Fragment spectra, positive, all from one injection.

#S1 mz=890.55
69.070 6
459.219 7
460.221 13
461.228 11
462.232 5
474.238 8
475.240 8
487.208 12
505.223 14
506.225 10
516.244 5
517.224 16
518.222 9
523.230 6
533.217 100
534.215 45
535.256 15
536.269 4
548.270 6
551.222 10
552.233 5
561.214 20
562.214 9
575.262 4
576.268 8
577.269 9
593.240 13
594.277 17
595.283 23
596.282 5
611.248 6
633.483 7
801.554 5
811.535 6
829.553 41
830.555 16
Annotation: Ion formula probably C54H73N4O7+. What was isolated is the M+1 isotope of that ion. Estimated probability 0.66. tR 10.8 min.

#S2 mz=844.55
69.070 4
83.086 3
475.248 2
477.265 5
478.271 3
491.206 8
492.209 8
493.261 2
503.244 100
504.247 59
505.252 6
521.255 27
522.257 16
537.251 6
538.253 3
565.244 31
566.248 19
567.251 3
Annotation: Ion formula probably C53H71N4O5+. What was isolated is the M+1 isotope of that ion. Estimated probability 0.67. tR 10.8 min.

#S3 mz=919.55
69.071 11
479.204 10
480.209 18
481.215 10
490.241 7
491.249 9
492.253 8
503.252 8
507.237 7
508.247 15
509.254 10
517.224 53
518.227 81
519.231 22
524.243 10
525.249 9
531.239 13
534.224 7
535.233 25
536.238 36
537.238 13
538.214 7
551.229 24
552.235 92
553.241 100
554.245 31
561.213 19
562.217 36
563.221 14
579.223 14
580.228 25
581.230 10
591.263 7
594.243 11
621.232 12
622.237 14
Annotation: Low-mass fragments fit 69.071 C5H9+. tR 10.9 min.

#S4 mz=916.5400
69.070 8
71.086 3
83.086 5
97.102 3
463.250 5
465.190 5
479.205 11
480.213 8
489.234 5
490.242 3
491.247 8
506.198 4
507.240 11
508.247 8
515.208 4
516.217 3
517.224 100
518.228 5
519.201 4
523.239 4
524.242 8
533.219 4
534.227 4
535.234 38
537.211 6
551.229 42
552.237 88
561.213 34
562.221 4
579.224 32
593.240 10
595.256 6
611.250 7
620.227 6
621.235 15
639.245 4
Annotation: Low-mass fragments fit 83.086 C6H11+, 69.070 C5H9+. tR 10.9 min.

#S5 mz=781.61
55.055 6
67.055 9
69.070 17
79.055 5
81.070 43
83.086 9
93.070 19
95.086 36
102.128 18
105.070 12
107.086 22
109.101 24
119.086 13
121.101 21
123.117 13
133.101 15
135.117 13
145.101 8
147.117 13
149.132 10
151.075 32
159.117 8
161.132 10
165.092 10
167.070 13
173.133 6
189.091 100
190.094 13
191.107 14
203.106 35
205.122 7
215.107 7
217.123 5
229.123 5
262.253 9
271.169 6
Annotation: Low-mass fragments fit 102.128 C6H16N+, 83.086 C6H11+, 81.070 C6H9+, 69.070 C5H9+, 67.055 C5H7+, 55.055 C4H7+. tR 10.9 min.

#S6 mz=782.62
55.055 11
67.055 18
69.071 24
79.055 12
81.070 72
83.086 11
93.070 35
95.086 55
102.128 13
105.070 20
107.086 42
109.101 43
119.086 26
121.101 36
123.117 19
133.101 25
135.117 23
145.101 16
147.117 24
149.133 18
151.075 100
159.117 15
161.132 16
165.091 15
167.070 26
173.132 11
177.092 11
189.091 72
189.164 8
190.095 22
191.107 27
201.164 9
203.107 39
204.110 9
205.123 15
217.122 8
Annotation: Low-mass fragments fit 102.128 C6H16N+, 83.086 C6H11+, 81.070 C6H9+, 79.055 C6H7+, 69.071 C5H9+, 67.055 C5H7+, 55.055 C4H7+. tR 10.9 min.

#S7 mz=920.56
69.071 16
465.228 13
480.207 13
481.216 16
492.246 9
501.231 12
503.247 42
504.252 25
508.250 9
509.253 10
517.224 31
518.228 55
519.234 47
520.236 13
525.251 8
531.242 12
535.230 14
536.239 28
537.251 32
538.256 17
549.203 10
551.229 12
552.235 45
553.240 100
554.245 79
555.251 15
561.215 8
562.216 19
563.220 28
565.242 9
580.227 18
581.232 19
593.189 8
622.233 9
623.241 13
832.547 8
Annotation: Low-mass fragments fit 69.071 C5H9+. tR 10.9 min.

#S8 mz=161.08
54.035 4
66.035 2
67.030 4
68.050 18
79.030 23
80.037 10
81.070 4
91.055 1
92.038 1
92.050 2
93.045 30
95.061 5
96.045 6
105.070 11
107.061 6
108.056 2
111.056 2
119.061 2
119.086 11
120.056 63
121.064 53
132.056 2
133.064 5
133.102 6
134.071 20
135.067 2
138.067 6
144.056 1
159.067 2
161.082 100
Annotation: Low-mass fragments fit 95.061 C5H7N2+, 81.070 C6H9+, 68.050 C4H6N+, 67.030 C3H3N2+, 54.035 C3H4N+. tR 10.9 min.

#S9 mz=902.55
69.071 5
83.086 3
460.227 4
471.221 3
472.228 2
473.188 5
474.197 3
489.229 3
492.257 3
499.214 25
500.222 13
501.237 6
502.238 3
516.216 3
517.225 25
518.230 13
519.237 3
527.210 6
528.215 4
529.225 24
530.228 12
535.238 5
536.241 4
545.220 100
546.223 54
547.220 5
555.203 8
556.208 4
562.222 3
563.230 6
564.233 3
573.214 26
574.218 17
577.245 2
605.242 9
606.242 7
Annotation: Ion C55H73N4O7+, likely [M+H]+ of C55H72N4O7; structure open. What was isolated is the M+1 isotope of that ion. Estimated probability 0.79. tR 11.0 min.

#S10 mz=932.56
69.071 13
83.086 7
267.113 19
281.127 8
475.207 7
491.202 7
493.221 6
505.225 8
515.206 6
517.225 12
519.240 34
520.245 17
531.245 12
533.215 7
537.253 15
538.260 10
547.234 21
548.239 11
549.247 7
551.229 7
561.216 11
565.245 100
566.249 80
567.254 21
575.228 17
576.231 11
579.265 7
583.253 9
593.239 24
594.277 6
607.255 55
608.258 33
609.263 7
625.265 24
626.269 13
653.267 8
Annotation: Low-mass fragments fit 83.086 C6H11+, 69.071 C5H9+. tR 11.0 min.

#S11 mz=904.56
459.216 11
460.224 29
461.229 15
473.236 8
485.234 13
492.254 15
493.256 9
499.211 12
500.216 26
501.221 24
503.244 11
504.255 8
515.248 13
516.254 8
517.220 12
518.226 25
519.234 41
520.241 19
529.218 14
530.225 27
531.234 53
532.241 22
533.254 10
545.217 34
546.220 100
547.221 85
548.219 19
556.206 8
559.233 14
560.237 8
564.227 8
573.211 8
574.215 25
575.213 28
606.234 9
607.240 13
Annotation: Ion formula probably C55H75N4O7+. What was isolated is the M+1 isotope of that ion. Estimated probability 0.65. tR 11.0 min.

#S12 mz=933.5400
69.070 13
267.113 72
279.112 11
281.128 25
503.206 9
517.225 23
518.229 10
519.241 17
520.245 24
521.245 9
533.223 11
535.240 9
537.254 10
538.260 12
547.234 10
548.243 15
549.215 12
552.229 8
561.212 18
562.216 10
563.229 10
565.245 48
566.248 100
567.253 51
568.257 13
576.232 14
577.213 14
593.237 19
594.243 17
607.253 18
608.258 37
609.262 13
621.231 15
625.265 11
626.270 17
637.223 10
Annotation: Low-mass fragments fit 69.070 C5H9+. tR 11.0 min.

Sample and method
Sample origin: Euphorbiaceae
MS platform: Q-Exactive Plus
Preparation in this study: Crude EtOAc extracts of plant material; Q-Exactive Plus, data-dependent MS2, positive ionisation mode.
Method: Q-Exactive Plus, ddMS2, positive mode
Material: plant crude extract
Extract: ethyl acetate
Setting: New Caledonia
Study: New Caledonian Euphorbiaceae part1
